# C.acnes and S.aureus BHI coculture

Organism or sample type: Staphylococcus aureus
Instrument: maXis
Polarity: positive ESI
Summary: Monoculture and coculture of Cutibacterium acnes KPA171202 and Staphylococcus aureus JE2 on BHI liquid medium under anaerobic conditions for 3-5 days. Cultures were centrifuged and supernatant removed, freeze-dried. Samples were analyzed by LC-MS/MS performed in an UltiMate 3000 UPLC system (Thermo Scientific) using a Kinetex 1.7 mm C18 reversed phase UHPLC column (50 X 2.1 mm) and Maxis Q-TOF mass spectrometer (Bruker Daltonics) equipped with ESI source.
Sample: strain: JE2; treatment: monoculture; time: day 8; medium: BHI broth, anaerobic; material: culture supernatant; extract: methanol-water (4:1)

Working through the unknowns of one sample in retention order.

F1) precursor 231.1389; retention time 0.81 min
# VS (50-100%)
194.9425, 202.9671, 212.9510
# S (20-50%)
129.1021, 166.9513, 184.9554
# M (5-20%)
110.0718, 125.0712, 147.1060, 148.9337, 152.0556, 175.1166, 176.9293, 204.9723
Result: No confident match or formula.

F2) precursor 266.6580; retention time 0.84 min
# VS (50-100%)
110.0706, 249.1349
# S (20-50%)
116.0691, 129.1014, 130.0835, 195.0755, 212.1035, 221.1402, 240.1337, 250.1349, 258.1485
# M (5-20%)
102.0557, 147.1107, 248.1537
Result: Unassigned.

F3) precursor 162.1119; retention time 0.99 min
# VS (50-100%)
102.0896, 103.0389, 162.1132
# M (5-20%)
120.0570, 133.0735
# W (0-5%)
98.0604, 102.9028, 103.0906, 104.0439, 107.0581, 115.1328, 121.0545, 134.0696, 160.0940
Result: Tentative composition C7H16NO3+. The call may need more than this one scan.

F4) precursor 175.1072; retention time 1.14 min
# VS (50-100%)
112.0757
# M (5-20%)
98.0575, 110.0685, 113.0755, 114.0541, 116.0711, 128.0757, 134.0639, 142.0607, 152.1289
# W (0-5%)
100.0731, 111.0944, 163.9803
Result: Tentative composition C7H15N2O3+. This scan alone may not settle the call. (p = 0.86).
Annotated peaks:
- 112.0757 C6H10NO+ (CH5NO2 lost)
- 114.0541 C5H8NO2+ (C2H7NO lost)
- 116.0711 C5H10NO2+ (C2H5NO lost)

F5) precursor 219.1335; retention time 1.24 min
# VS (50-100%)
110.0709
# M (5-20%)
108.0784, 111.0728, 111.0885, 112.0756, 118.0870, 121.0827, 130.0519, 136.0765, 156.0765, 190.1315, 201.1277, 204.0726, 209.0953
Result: Tentative composition C9H19N2O4+. This scan alone may not settle the call. Some main peaks are unassigned, so the spectrum may be mixed.

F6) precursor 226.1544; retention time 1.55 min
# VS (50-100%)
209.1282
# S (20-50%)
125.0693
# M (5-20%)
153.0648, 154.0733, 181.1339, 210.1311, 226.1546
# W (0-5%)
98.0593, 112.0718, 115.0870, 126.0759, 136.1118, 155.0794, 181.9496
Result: Tentative composition C11H20N3O2+. This scan alone may not settle the call. (p = 0.82).
Annotated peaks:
- 136.1118 C9H14N+ (C2H6N2O2 lost)
- 153.0648 C7H9N2O2+ (C4H11N lost)
- 154.0733 C7H10N2O2+•
- 209.1282 C11H17N2O2+ (NH3 lost)
- 226.1546 C11H20N3O2+ precursor

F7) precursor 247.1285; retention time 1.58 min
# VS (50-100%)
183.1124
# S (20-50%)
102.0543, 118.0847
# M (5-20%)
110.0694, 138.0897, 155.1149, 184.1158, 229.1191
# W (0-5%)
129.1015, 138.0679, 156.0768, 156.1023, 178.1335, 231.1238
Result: Likely formula C10H18N2O5 ([M+H]+, ion C10H19N2O5+). This scan alone may not settle the call. (p = 0.70).
Annotated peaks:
- 102.0543 C4H8NO2+
- 118.0847 C5H12NO2+
- 129.1015 C6H13N2O+
- 138.0897 C8H12NO+
- 183.1124 C9H15N2O2+ (CH2O2 + H2O lost)
Ranked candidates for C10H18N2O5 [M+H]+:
- gamma-glutamylvaline, CC(C)C(NC(=O)CCC(N)C(=O)O)C(=O)O, p=0.08
- H-glu-val-oh, CC(C)C(NC(=O)C(N)CCC(=O)O)C(=O)O, p=0.04
- something else, p=0.88

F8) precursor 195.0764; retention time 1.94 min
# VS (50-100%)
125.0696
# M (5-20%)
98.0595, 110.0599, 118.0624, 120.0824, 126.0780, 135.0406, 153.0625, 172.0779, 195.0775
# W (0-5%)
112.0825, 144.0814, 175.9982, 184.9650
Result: Likely formula C9H10N2O3 ([M+H]+, ion C9H11N2O3+). This scan alone may not settle the call. (p = 0.76).
Annotated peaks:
- 98.0595 C5H8NO+ (C4H3NO2 lost)
- 110.0599 C6H8NO+ (C3H3NO2 lost)
- 125.0696 C6H9N2O+ (C3H2O2 lost)
- 195.0775 C9H11N2O3+ precursor

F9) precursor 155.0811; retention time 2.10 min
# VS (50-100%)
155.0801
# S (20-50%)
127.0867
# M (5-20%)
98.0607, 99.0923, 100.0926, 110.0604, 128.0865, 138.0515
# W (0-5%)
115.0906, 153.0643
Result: The ion is C7H11N2O2+. This scan alone may not settle the call.

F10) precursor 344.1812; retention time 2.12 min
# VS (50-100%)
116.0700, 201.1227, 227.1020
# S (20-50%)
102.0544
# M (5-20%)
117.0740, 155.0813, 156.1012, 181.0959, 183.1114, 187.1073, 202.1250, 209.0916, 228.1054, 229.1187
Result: Tentative composition C15H26N3O6+. (p = 0.87).
Annotated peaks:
- 102.0544 C4H8NO2+
- 116.0700 C5H10NO2+
- 155.0813 C7H11N2O2+
- 156.1012 C8H14NO2+
- 181.0959 C9H13N2O2+
- 183.1114 C9H15N2O2+
- 187.1073 C8H15N2O3+
- 201.1227 C9H17N2O3+
- 209.0916 C10H13N2O3+
- 227.1020 C10H15N2O4+

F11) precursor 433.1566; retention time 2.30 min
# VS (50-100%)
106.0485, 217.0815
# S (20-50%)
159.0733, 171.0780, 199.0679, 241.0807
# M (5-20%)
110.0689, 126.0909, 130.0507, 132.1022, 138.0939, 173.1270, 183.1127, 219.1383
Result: The ion at 217.0815 would be the monomer if this is a proton-bound dimer. Fragments with one fitting formula: 126.0909 C7H12NO+.

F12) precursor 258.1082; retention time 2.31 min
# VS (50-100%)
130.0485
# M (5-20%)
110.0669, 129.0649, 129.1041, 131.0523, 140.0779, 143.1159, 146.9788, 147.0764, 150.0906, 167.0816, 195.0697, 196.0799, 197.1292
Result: Likely formula C10H15N3O5 ([M+H]+, ion C10H16N3O5+). (p = 0.78).
Annotated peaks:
- 129.0649 C5H9N2O2+
- 130.0485 C5H8NO3+
- 147.0764 C5H11N2O3+
- 150.0906 C9H12NO+
- 167.0816 C8H11N2O2+ (C2H5NO3 lost)

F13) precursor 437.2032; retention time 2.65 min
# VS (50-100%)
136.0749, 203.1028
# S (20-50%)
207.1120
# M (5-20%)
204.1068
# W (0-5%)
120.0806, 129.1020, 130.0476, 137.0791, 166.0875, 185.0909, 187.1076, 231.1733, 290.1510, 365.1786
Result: Likely formula C20H28N4O7 ([M+H]+, ion C20H29N4O7+).

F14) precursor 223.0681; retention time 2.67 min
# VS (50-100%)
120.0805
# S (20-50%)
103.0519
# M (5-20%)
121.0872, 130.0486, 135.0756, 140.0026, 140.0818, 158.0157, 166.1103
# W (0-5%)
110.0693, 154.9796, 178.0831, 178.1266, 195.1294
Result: Fragments with one fitting formula: 130.0486 C5H8NO3+.

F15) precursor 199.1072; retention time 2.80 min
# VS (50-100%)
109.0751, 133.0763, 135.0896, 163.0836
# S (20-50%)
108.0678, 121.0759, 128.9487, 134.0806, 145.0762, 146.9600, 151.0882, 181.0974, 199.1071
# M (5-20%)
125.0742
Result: Tentative composition C9H15N2O3+. This ion alone may not settle the call.
